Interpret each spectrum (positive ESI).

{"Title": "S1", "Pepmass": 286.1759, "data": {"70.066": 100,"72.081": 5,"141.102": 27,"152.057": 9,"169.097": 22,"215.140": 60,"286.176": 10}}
[M+H]+ of C13H23N3O4; a weak lead is Ala-Pro-Val, CC(N)C(=O)N1CCCC1C(=O)NC(C(=O)O)C(C)C or something close to it. Class: Carboxylic acids and derivatives. Estimated probability 0.66. RT = 196 s.
Assigned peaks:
- m/z 286.176 C13H24N3O4+ (precursor)
- m/z 215.140 C10H19N2O3+ (C3H5NO lost)
- m/z 169.097 C8H13N2O2+
- m/z 141.102 C7H13N2O+
- m/z 72.081 C4H10N+
- m/z 70.066 C4H8N+
Ranked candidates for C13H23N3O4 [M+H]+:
- Ala-Pro-Val, CC(N)C(=O)N1CCCC1C(=O)NC(C(=O)O)C(C)C 66%
- other 34%

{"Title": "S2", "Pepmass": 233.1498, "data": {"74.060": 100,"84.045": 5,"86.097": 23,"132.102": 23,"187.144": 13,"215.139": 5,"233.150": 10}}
Likely formula C10H20N2O4 ([M+H]+, ion C10H21N2O4+). Class: Carboxylic acids and derivatives. Estimated probability 0.99. RT = 200 s.
Assigned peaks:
- m/z 233.150 C10H21N2O4+ (precursor)
- m/z 215.139 C10H19N2O3+ (H2O lost)
- m/z 187.144 C9H19N2O2+ (CH2O2 lost)
- m/z 132.102 C6H14NO2+
- m/z 86.097 C5H12N+
- m/z 84.045 C4H6NO+
- m/z 74.060 C3H8NO+
Ranked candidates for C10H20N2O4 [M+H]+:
- Threonylleucine, CC(C)CC(NC(=O)C(N)C(C)O)C(=O)O 30%
- Thr-Ile, CCC(C)C(NC(=O)C(N)C(C)O)C(=O)O 10%
- other 60%

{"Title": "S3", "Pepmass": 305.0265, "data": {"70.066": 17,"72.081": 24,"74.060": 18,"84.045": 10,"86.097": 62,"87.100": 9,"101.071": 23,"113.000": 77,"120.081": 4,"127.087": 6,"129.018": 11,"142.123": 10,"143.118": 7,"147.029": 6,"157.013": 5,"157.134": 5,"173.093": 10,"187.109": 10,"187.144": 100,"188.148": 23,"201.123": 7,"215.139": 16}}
Low-mass fragments fit 147.029 C5H7O5+, 101.071 C4H9N2O+, 86.097 C5H12N+, 84.045 C4H6NO+, 74.060 C3H8NO+, 72.081 C4H10N+, 70.066 C4H8N+. Often a marker: 86.097 (leucine or isoleucine immonium), 70.066 (proline immonium); isomers are possible. RT = 202 s

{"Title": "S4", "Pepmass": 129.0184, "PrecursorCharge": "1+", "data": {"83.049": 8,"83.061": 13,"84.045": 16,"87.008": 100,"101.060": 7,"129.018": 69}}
Best ion formula, uncertain: C5H5O4+. Estimated probability 0.79. RT = 193 s.
Assigned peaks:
- m/z 129.018 C5H5O4+ (precursor)
- m/z 87.008 C3H3O3+ (C2H2O lost)
Ranked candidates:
- 2-methylidene-1,3-dioxane-4,6-dione, C=C1OC(=O)CC(=O)O1 as [M+H]+ 5%
- Acetonedicarboxylic acid, O=C(O)CC(=O)CC(=O)O as [M+H-H2O]+ 5%
- 3-acetyloxy-3-oxopropanoic acid, CC(=O)OC(=O)CC(=O)O as [M+H-H2O]+ 4%
- 1,4-dioxepine-5,7-dione, O=C1CC(=O)OC=CO1 as [M+H]+ 3%
- other 83%

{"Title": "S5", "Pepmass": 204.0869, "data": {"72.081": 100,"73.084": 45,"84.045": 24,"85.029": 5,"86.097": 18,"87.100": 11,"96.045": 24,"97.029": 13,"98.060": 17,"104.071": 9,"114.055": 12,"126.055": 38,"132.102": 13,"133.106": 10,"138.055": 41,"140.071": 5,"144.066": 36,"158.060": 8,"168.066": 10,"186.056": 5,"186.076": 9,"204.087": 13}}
[M+H-H2O]+ of C8H15NO6; a weak lead is N-acetylglucosamine, CC(=O)NC1C(O)OC(CO)C(O)C1O or something close to it. Estimated probability 0.66. RT = 192 s.
Assigned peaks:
- m/z 204.087 C8H14NO5+ (precursor)
- m/z 186.076 C8H12NO4+ (H2O lost)
- m/z 168.066 C8H10NO3+ (2 H2O lost)
- m/z 144.066 C6H10NO3+ (C2H4O2 lost)
- m/z 140.071 C7H10NO2+ (CH2O2 + H2O lost)
- m/z 138.055 C7H8NO2+ (CH6O3 lost)
- m/z 132.102 C6H14NO2+ (C2O3 lost)
- m/z 126.055 C6H8NO2+ (C2H6O3 lost)
- m/z 114.055 C5H8NO2+ (C3H6O3 lost)
- m/z 104.071 C4H10NO2+
- m/z 98.060 C5H8NO+
- m/z 97.029 C5H5O2+
- m/z 96.045 C5H6NO+
- m/z 86.097 C5H12N+
- m/z 85.029 C4H5O2+
- m/z 84.045 C4H6NO+
- m/z 72.081 C4H10N+
Ranked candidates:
- N-acetylglucosamine, CC(=O)NC1C(O)OC(CO)C(O)C1O as [M+H-H2O]+ 37%
- CC(=O)NC1C2OCC(O2)C(O)C1O as [M+H]+ 8%
- N-Acetyl-D-Mannosamine, CC(=O)NC(C=O)C(O)C(O)C(O)CO as [M+H-H2O]+ 5%
- CC(=O)NC1C(O)C(O)OC(CO)C1O as [M+H-H2O]+ 5%
- other 45%

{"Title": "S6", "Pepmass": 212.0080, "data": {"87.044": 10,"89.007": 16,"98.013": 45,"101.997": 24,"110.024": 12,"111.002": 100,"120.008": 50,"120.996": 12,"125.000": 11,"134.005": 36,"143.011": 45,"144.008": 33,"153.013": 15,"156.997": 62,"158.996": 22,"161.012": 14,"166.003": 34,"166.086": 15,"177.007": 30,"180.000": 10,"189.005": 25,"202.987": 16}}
Mass differences fit CH2O2 to 166.003. RT = 196 s

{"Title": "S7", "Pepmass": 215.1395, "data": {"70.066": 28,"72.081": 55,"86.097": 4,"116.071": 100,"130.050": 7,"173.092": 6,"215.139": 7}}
[M+H]+ of C10H18N2O3; probably Valylproline, CC(C)C(N)C(=O)N1CCCC1C(=O)O or a near isomer. Class: Carboxylic acids and derivatives. Estimated probability 0.76. RT = 192 s.
Assigned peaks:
- m/z 215.139 C10H19N2O3+ (precursor)
- m/z 173.092 C7H13N2O3+ (C3H6 lost)
- m/z 130.050 C5H8NO3+ (C5H11N lost)
- m/z 116.071 C5H10NO2+ (C5H9NO lost)
- m/z 86.097 C5H12N+
- m/z 72.081 C4H10N+
- m/z 70.066 C4H8N+
Ranked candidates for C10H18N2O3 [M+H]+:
- Valylproline, CC(C)C(N)C(=O)N1CCCC1C(=O)O 76%
- other 24%

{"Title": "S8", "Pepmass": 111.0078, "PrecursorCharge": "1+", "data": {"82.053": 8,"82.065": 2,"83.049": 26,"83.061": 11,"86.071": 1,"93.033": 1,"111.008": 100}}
Best ion formula, uncertain: C5H3O3+. Another ion of the same compound would help confirm this. RT = 195 s

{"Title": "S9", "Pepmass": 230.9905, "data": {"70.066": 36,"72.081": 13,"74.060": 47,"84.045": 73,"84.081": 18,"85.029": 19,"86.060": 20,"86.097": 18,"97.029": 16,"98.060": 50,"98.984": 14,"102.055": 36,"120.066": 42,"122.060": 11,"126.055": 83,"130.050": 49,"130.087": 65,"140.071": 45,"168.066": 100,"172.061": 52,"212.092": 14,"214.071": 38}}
Unknown. RT = 191 s

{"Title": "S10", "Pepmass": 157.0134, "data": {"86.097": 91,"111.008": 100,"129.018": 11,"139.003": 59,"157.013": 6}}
Mass differences fit H2O to 139.003, CO to 129.018, CH2O2 to 111.008. Low-mass fragments fit 111.008 C5H3O3+. RT = 203 s

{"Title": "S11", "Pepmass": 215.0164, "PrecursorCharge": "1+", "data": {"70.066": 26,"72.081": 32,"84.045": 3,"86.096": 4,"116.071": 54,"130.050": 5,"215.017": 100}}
No annotation. RT = 201 s

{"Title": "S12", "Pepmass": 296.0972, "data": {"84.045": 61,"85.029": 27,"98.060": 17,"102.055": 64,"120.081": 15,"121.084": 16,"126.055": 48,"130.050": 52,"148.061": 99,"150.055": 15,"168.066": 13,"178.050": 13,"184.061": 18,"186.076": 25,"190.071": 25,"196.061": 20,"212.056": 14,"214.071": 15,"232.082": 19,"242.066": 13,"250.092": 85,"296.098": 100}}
Likely formula C10H17NO9 ([M+H]+, ion C10H18NO9+). Class: Carboxylic acids and derivatives. Estimated probability 0.74. RT = 201 s.
Assigned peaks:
- m/z 296.098 C10H18NO9+ (precursor)
- m/z 250.092 C9H16NO7+ (CH2O2 lost)
- m/z 242.066 C10H12NO6+ (3 H2O lost)
- m/z 232.082 C9H14NO6+ (CH2O2 + H2O lost)
- m/z 214.071 C9H12NO5+ (CH6O4 lost)
- m/z 212.056 C9H10NO5+ (CH8O4 lost)
- m/z 196.061 C9H10NO4+
- m/z 190.071 C7H12NO5+
- m/z 186.076 C8H12NO4+
- m/z 184.061 C8H10NO4+
- m/z 178.050 C9H8NO3+
- m/z 168.066 C8H10NO3+
- m/z 150.055 C8H8NO2+
- m/z 148.061 C5H10NO4+
- m/z 130.050 C5H8NO3+
- m/z 126.055 C6H8NO2+
- m/z 120.081 C8H10N+
- m/z 102.055 C4H8NO2+
- m/z 98.060 C5H8NO+
- m/z 85.029 C4H5O2+
- m/z 84.045 C4H6NO+
Ranked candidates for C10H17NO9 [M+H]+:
- O=C(O)CCC(NCC(O)C(O)C(O)C(=O)O)C(=O)O (in silico) 17%
- other 83%

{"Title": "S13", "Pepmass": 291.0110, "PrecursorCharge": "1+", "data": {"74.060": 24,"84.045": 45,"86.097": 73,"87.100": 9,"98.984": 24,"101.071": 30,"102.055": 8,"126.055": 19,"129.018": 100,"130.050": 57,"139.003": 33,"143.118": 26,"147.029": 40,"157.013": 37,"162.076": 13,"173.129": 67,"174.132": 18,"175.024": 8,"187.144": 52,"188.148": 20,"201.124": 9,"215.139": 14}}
Low-mass fragments fit 130.050 C5H8NO3+, 86.097 C5H12N+, 84.045 C4H6NO+, 74.060 C3H8NO+. Often a marker: 86.097 (leucine or isoleucine immonium), 84.045 (glutamate or glutamine fragment); isomers are possible. RT = 194 s

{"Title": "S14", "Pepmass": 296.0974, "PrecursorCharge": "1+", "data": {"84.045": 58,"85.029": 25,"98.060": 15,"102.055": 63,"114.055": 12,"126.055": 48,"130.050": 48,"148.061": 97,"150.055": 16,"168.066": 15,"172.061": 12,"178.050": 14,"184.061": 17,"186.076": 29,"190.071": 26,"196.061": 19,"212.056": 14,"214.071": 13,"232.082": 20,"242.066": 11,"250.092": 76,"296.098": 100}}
Likely formula C10H17NO9 ([M+H]+, ion C10H18NO9+). Class: Carboxylic acids and derivatives. Estimated probability 0.74. RT = 192 s.
Assigned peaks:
- m/z 296.098 C10H18NO9+ (precursor)
- m/z 250.092 C9H16NO7+ (CH2O2 lost)
- m/z 242.066 C10H12NO6+ (3 H2O lost)
- m/z 232.082 C9H14NO6+ (CH2O2 + H2O lost)
- m/z 214.071 C9H12NO5+ (CH6O4 lost)
- m/z 212.056 C9H10NO5+ (CH8O4 lost)
- m/z 196.061 C9H10NO4+
- m/z 190.071 C7H12NO5+
- m/z 186.076 C8H12NO4+
- m/z 184.061 C8H10NO4+
- m/z 178.050 C9H8NO3+
- m/z 172.061 C7H10NO4+
- m/z 168.066 C8H10NO3+
- m/z 150.055 C8H8NO2+
- m/z 148.061 C5H10NO4+
- m/z 130.050 C5H8NO3+
- m/z 126.055 C6H8NO2+
- m/z 114.055 C5H8NO2+
- m/z 102.055 C4H8NO2+
- m/z 98.060 C5H8NO+
- m/z 85.029 C4H5O2+
- m/z 84.045 C4H6NO+
Ranked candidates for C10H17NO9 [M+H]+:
- O=C(O)CCC(NCC(O)C(O)C(O)C(=O)O)C(=O)O (in silico) 17%
- other 83%

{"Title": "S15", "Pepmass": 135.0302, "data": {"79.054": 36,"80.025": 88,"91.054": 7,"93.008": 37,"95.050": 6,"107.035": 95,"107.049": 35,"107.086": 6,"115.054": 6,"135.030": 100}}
Likely formula C5H2N4O ([M+H]+, ion C5H3N4O+). Estimated probability 0.86. RT = 199 s.
Assigned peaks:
- m/z 135.030 C5H3N4O+ (precursor)
- m/z 107.035 C4H3N4+ (CO lost)
- m/z 93.008 C4HN2O+ (CH2N2 lost)
- m/z 80.025 C3H2N3+ (C2HNO lost)
Ranked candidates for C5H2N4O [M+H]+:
- 6-oxopurine, O=C1N=CN=C2N=CN=C12 19%
- imidazo[4,5-b]pyrazin-5-one, O=C1C=NC2=NC=NC2=N1 5%
- imidazo[4,5-c]pyridazin-4-one, O=C1C=NN=C2N=CN=C12 5%
- pyrazolo[3,4-b]pyrazin-5-one, O=C1C=NC2=NN=CC2=N1 4%
- other 67%

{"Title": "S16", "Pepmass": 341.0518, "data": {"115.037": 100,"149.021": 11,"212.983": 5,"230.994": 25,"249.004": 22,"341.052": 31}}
[M+Na]+ of C9H18O10S; probably O=S(=O)(O)CC1OC(OCC(O)CO)C(O)C(O)C1O or a near isomer. Class: Glycerolipids. Estimated probability 0.70. RT = 199 s.
Assigned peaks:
- m/z 341.052 C9H18NaO10S+ (precursor)
- m/z 249.004 C6H10NaO7S+ (C3H8O3 lost)
- m/z 115.037 C3H8NaO3+
Ranked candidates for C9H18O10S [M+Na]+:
- O=S(=O)(O)CC1OC(OCC(O)CO)C(O)C(O)C1O 70%
- O=S(=O)(O)CC1OC(OC(CO)CO)C(O)C(O)C1O 13%
- other 17%

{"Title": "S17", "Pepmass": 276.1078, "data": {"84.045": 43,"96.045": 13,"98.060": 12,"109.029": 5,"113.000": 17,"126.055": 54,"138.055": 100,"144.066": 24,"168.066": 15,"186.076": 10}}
[M+H-H2O]+ of C11H19NO8; best candidate, uncertain: N-Acetylmuramic Acid, CC(=O)NC1C(O)OC(CO)C(O)C1OC(C)C(=O)O. Class: Organooxygen compounds. Estimated probability 0.66. RT = 193 s.
Assigned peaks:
- m/z 186.076 C8H12NO4+ (C3H6O3 lost)
- m/z 168.066 C8H10NO3+
- m/z 144.066 C6H10NO3+
- m/z 138.055 C7H8NO2+
- m/z 126.055 C6H8NO2+
- m/z 109.029 C6H5O2+
- m/z 98.060 C5H8NO+
- m/z 96.045 C5H6NO+
- m/z 84.045 C4H6NO+
Ranked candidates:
- N-Acetylmuramic Acid, CC(=O)NC1C(O)OC(CO)C(O)C1OC(C)C(=O)O as [M+H-H2O]+ 66%
- CC(O)=NC1C2OCC(O2)C(O)C1OC(C)C(=O)O as [M+H]+ 13%
- other 21%

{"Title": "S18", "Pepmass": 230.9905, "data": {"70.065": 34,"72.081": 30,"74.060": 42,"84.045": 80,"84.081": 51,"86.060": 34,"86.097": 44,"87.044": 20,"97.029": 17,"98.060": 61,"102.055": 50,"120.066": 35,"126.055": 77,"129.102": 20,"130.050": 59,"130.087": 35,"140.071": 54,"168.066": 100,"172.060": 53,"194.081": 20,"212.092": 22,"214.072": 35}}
No confident match or formula. RT = 200 s

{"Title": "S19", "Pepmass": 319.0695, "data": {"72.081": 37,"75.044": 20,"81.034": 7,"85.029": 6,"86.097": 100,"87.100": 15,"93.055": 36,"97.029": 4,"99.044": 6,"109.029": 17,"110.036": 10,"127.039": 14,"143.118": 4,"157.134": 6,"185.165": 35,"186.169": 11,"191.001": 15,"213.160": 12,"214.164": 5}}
Low-mass fragments fit 127.039 C6H7O3+, 109.029 C6H5O2+, 99.044 C5H7O2+, 93.055 C3H9O3+, 86.097 C5H12N+, 85.029 C4H5O2+, 81.034 C5H5O+, 75.044 C3H7O2+, 72.081 C4H10N+. Often a marker: 86.097 (leucine or isoleucine immonium); isomers are possible. Formula candidates: C11H16N2O7P+ 0.13; C12H16ClN2O6+ 0.09. RT = 198 s

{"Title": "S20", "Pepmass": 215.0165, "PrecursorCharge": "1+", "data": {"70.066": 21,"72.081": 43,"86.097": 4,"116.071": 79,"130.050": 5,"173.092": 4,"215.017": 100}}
Unknown. RT = 193 s

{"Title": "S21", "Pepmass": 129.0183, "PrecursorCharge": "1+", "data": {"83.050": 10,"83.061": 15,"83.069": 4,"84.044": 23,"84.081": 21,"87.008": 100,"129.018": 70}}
Mass differences fit C2H2O to 87.008. Low-mass fragments fit 87.008 C3H3O3+. RT = 202 s

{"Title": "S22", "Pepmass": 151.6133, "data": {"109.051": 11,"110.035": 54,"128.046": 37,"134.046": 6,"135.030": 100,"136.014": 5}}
Unknown. RT = 201 s

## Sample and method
Species: Solanum lycopersicum
Mass spectrometer: Q Exactive
Preparation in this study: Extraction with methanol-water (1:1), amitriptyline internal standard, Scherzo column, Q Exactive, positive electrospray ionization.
Sample metadata: extract: methanol-water (1:1); method: Scherzo column, positive ESI, Q Exactive; material: Endocarp
Project: Tomato Endophyte Positive Mode
